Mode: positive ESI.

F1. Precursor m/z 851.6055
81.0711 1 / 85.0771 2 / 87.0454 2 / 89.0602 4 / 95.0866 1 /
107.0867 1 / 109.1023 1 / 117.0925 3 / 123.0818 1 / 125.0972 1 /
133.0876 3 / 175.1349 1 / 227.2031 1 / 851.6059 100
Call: Best ion formula, uncertain: C43H88NaO14+. Another ion of the same compound would help confirm this. tR 5.9 min.

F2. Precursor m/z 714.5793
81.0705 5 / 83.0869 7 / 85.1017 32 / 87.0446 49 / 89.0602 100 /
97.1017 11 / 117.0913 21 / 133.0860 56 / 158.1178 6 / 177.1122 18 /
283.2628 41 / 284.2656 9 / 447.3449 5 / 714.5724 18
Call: By mass alone: 158.1178 C8H16NO2+, 133.0860 C6H13O3+, 117.0913 C6H13O2+, 97.1017 C7H13+, 89.0602 C4H9O2+, 87.0446 C4H7O2+, 85.1017 C6H13+, 81.0705 C6H9+. Often a marker: 133.0860 (polyethylene glycol unit), 89.0602 (polyethylene glycol unit); isomers are possible. tR 5.9 min.

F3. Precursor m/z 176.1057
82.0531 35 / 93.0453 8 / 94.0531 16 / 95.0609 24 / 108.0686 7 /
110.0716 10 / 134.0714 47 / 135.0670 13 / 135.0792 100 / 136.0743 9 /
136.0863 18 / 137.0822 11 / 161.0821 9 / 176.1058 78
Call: By mass alone: 137.0822 C6H9N4+, 136.0863 C7H10N3+, 134.0714 C7H8N3+. tR 5.9 min.

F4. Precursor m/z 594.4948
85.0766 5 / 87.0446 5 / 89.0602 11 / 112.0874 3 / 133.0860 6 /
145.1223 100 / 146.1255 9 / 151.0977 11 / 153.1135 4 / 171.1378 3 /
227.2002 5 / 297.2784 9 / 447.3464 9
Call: By mass alone: 151.0977 C7H11N4+, 145.1223 C8H17O2+, 133.0860 C6H13O3+, 89.0602 C4H9O2+. tR 5.9 min.

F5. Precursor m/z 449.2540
87.0445 11 C4H7O2+ / 89.0602 7 C4H9O2+ / 133.0860 4 / 369.2972 100 C20H42NaO4+ / 370.3004 27
Call: Likely 2-[2-(2-tetradecoxyethoxy)ethoxy]ethyl hydrogen sulfate, CCCCCCCCCCCCCCOCCOCCOCCOS(=O)(=O)O or a close isomer (C20H42O7S, [M+Na]+). Likely class: Organic sulfuric acids and derivatives. Confidence 0.78. tR 5.9 min.
Possible structures for C20H42O7S [M+Na]+ (probability): 2-[2-(2-tetradecoxyethoxy)ethoxy]ethyl hydrogen sulfate, CCCCCCCCCCCCCCOCCOCCOCCOS(=O)(=O)O, p=78%; something else, p=22%

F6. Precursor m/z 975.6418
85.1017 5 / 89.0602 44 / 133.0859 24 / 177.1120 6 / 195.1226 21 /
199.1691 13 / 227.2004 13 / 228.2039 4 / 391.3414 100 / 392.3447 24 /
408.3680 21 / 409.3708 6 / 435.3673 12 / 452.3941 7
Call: By mass alone: 133.0859 C6H13O3+, 89.0602 C4H9O2+. Often a marker: 133.0859 (polyethylene glycol unit), 89.0602 (polyethylene glycol unit); isomers are possible. tR 6.0 min.

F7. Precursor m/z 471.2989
85.0774 5 / 85.1017 15 C6H13+ / 87.0447 7 C4H7O2+ / 89.0602 100 C4H9O2+ / 90.0645 5 /
107.0716 7 / 117.0912 12 C6H13O2+ / 133.0860 44 C6H13O3+ / 151.0963 7 C6H15O4+ / 177.1147 13 /
195.1226 37 C8H19O5+ / 391.3413 33 C22H47O5+ / 392.3517 10 / 447.3549 5
Call: [M+H]+ of C22H46O8S; a weak lead is CCCCCCCCCCCCCCOCCOCCOCCOCCOS(=O)(=O)O or something close to it. Likely class: Organic sulfuric acids and derivatives. Confidence 0.52. tR 6.0 min.
Possible structures for C22H46O8S [M+H]+ (probability): CCCCCCCCCCCCCCOCCOCCOCCOCCOS(=O)(=O)O, p=52%; something else, p=48%

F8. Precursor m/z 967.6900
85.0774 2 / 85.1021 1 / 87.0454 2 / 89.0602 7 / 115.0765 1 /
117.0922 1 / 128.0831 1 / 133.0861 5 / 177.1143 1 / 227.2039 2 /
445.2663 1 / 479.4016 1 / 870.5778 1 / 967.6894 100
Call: By mass alone: 133.0861 C6H13O3+, 89.0602 C4H9O2+. Often a marker: 133.0861 (polyethylene glycol unit), 89.0602 (polyethylene glycol unit); isomers are possible. tR 6.1 min.

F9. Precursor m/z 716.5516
85.1017 15 C6H13+ / 87.0445 14 C4H7O2+ / 89.0602 100 C4H9O2+ / 90.0644 4 / 97.1016 6 C7H13+ /
117.0912 13 C6H13O2+ / 133.0859 55 C6H13O3+ / 177.1120 21 C8H17O4+ / 221.1382 5 C10H21O5+ / 227.2002 12 C14H27O2+ /
285.2792 5 C18H37O2+ / 589.4283 12 / 590.4303 11 / 591.4339 15
Call: C36H78NO12+; most likely C36H74O12 as [M+NH4]+. No structure assigned. Confidence 0.75. tR 6.1 min.
Possible structures for C36H74O12 [M+NH4]+ (probability): CCCCCCCCCCCCCCOCCOCCOCCOCCOCCOCCOCCOCCOCCOCCOCCO, p=14%; something else, p=86%

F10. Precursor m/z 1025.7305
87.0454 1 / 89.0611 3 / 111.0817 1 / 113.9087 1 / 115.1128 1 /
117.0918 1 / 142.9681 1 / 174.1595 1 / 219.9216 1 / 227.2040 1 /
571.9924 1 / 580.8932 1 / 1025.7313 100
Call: By mass alone: 174.1595 C8H20N3O+, 117.0918 C6H13O2+. tR 6.2 min.

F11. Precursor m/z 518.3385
85.1021 4 / 89.0602 26 / 117.0918 3 / 133.0860 13 / 251.0463 37 C12H12O4P+ /
252.0537 6 / 307.1093 48 C16H20O4P+ / 308.1117 9 / 363.1717 100 C20H28O4P+ / 364.1745 20 /
419.2336 38 C24H36O4P+ / 420.2391 12 / 420.3845 6 / 475.2959 20 C28H44O4P+
Call: Best ion formula, uncertain: C30H49NO4P+. Confidence 0.70. tR 6.5 min.

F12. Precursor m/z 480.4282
83.0869 7 / 85.1017 16 C6H13+ / 87.0446 8 C4H7O2+ / 89.0602 100 / 97.1025 5 /
111.1184 5 / 133.0860 58 / 177.1119 13 / 195.1256 5 / 227.2000 19 C14H27O2+ /
239.1486 18 C10H23O6+ / 283.1749 10 / 463.3991 17 C26H55O6+ / 465.3872 6
Call: [M+NH4]+ of C26H54O6; a weak lead is 2-[2-[2-[2-(2-hexadecoxyethoxy)ethoxy]ethoxy]ethoxy]ethanol, CCCCCCCCCCCCCCCCOCCOCCOCCOCCOCCO or something close to it. Confidence 0.52. tR 6.6 min.
Possible structures for C26H54O6 [M+NH4]+ (probability): 2-[2-[2-[2-(2-hexadecoxyethoxy)ethoxy]ethoxy]ethoxy]ethanol, CCCCCCCCCCCCCCCCOCCOCCOCCOCCOCCO, p=34%; something else, p=66%

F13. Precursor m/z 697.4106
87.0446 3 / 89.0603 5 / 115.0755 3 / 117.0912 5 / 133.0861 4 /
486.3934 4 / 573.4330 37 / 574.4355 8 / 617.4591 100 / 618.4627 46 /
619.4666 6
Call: By mass alone: 117.0912 C6H13O2+, 89.0603 C4H9O2+. tR 6.6 min.

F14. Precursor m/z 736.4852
85.1018 16 C6H13+ / 87.0447 11 C4H7O2+ / 89.0602 100 C4H9O2+ / 97.1015 7 C7H13+ / 117.0913 17 C6H13O2+ /
133.0860 62 C6H13O3+ / 177.1121 20 C8H17O4+ / 313.3097 8 C20H41O2+ / 529.4049 14 / 573.4365 7 C32H61O8+ /
639.5034 22 C34H71O10+ / 640.5255 19 / 656.5294 24 / 657.5286 10
Call: [M+NH4]+ of C34H70O13S; a weak lead is CCCCCCCCCCCCCCCCOCCOCCOCCOCCOCCOCCOCCOCCOCCOS(=O)(=O)O or something close to it. Confidence 0.56. tR 6.6 min.
Possible structures for C34H70O13S [M+NH4]+ (probability): CCCCCCCCCCCCCCCCOCCOCCOCCOCCOCCOCCOCCOCCOCCOS(=O)(=O)O, p=56%; something else, p=44%

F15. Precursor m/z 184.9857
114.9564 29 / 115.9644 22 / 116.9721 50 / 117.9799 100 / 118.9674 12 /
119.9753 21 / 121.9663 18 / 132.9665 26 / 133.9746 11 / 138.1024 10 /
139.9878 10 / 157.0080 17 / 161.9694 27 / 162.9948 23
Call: Likely inorganic or metal-containing ion. Confidence 0.80. tR 7.1 min.

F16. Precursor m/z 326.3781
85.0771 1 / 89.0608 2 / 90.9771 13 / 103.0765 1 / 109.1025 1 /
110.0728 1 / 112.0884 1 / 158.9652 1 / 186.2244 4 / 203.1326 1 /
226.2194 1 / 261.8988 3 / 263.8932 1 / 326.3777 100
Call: Best ion formula, uncertain: C22H48N+. A better scan would help confirm this. tR 7.2 min.

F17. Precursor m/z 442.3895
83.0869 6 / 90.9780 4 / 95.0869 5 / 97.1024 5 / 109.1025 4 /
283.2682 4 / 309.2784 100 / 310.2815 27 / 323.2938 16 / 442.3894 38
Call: Formula candidates: C26H52NO4+, score 0.55. Top candidate: [M+H]+ of C26H51NO4. Under C26H52NO4+: main product ions: 323.2938 C21H39O2+, 309.2784 C20H37O2+. tR 7.4 min.

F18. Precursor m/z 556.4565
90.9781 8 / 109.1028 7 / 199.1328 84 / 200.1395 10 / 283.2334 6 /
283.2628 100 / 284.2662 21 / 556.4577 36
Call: Formula candidates: C32H62NO6+, score 0.46. tR 7.7 min.

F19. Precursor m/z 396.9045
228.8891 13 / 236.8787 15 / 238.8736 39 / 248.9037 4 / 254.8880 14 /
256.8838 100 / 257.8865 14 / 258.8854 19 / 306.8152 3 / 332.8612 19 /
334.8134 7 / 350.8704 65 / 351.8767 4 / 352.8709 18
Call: Likely inorganic or metal-containing ion. Confidence 0.80. tR 7.9 min.

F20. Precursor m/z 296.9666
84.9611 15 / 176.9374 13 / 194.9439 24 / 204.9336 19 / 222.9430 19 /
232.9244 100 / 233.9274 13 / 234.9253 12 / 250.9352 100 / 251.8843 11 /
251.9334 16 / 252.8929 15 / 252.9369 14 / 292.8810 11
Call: Likely inorganic or metal-containing ion. Confidence 0.80. tR 7.9 min.

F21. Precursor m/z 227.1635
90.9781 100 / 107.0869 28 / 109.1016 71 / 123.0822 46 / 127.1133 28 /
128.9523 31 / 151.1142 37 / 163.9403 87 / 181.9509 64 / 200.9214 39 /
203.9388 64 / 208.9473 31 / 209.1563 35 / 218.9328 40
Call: Best ion formula, uncertain: C13H23O3+. This spectrum alone may not be enough to confirm it. Some main peaks are unassigned, so the spectrum may be mixed. tR 8.3 min.

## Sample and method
Organism or sample type: Homo sapiens
Acquired on: Q Exactive
Sample metadata: material: skin swab
Dataset: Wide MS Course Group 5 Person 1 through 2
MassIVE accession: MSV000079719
